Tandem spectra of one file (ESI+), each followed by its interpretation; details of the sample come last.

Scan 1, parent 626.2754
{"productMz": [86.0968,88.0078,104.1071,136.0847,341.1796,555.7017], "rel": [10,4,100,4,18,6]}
By mass alone: 104.1071 C5H14NO+, 86.0968 C5H12N+. Retention 5.8 min.

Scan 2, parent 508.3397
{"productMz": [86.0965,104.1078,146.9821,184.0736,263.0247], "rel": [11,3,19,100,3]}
Probably LPC 17:1, C25H50NO7P, as [M+H]+. Retention 6.0 min.
Peak assignments: 86.0965 C5H12N+; 184.0736 C5H15NO4P+

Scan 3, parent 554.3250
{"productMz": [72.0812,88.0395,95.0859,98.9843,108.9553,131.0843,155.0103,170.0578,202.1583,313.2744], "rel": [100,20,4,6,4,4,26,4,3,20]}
Ranked ion formulas (unconfirmed): C29H49NO7P+ (score 0.64, explains 84%). If right, neutral C29H48NO7P, [M+H]+. Under C29H49NO7P+: fragments: 313.2744 C19H37O3+, 155.0103 C3H8O5P+, 98.9843 H4O4P+, 88.0395 C3H6NO2+, 72.0812 C4H10N+. Retention 6.1 min.

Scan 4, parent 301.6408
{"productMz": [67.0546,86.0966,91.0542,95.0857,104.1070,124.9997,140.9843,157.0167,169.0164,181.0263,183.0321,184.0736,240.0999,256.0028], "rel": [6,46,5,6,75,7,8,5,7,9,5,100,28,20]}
By mass alone: 95.0857 C7H11+, 91.0542 C7H7+, 86.0966 C5H12N+, 67.0546 C5H7+. Retention 6.3 min.

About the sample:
Source: Mus musculus
Mass spectrometer: Q Exactive
Material: liver
Method: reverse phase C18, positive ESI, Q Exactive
Extract: methanol-water (1:1)
Project: ABX 3D Mouse Plates 1-16
Keywords: 3DMouse
